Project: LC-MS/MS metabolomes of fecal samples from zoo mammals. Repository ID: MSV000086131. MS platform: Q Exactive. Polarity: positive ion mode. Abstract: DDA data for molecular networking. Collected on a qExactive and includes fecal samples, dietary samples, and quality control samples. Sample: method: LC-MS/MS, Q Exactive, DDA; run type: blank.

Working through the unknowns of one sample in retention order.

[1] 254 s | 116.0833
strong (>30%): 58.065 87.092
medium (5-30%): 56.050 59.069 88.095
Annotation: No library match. No confident formula. Small ions: 58.065 C3H8N+, 56.050 C3H6N+.

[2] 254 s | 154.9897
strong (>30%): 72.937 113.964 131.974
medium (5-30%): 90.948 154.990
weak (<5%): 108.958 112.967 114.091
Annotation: Reads as inorganic or metal-containing ion.

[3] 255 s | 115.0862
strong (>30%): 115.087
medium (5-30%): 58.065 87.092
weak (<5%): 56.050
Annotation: Tentatively 1,3-Dimethyl-2-imidazolidinone, CN1CCN(C)C1=O (C5H10N2O, [M+H]+).
Ranked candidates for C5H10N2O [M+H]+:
1,3-Dimethyl-2-imidazolidinone, CN1CCN(C)C1=O, p=68%
1-methylpiperazin-2-one, CN1CCNCC1=O, p=7%
none of these, p=25%

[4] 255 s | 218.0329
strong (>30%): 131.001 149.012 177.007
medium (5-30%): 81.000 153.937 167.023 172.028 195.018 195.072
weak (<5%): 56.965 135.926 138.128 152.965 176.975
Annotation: Reads as metal adduct ion.

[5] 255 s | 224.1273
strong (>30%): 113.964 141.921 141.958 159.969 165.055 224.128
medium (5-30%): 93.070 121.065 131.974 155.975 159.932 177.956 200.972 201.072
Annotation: The ion is C12H18NO3+. A better scan would help confirm this. Much of the strong signal is not assigned to this ion.

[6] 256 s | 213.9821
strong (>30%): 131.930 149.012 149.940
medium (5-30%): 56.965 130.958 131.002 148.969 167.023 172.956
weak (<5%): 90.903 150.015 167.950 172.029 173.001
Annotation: Reads as inorganic or metal-containing ion.

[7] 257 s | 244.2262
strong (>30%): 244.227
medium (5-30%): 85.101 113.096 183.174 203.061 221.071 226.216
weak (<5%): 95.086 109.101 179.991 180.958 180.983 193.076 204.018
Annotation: Likely formula C14H29NO2 ([M+H]+, ion C14H30NO2+).

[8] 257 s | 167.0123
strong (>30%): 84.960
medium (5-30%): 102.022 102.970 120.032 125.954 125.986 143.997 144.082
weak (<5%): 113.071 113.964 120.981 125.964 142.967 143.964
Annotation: Probably not a sample metabolite as such: calcium adduct ion, CaC5H7N2O2+.

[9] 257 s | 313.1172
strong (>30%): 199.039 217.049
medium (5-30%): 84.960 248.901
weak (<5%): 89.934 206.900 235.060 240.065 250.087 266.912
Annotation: Tentative composition C17H17N2O4+. May be an in-source fragment.

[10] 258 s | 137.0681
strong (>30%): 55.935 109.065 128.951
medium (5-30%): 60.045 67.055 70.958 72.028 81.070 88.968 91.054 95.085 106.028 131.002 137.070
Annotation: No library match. No confident formula. Small ions: 67.055 C5H7+, 60.045 C2H6NO+.

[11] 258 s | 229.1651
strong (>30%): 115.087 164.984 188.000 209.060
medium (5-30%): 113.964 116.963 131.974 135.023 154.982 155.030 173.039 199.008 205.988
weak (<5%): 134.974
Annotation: The ion is C10H21N4O2+. A better scan would help confirm this. Much of the strong signal is not assigned to this ion.

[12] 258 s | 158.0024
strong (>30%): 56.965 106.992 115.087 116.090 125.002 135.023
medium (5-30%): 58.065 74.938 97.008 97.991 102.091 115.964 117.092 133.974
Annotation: Probably not a sample metabolite as such: calcium adduct ion, CaC6H4N3+.

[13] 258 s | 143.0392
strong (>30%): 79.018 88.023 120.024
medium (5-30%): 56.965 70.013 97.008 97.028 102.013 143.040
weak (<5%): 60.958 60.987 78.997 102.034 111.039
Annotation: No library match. No confident formula.

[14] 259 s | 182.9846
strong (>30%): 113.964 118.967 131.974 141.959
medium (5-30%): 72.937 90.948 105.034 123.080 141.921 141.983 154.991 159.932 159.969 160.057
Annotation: Reads as inorganic or metal-containing ion.

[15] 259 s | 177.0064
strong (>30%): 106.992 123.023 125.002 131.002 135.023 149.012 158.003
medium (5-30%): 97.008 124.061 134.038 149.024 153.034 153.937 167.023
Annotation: Probably not a sample metabolite as such: calcium adduct ion, CaC5H8NO2Na+.
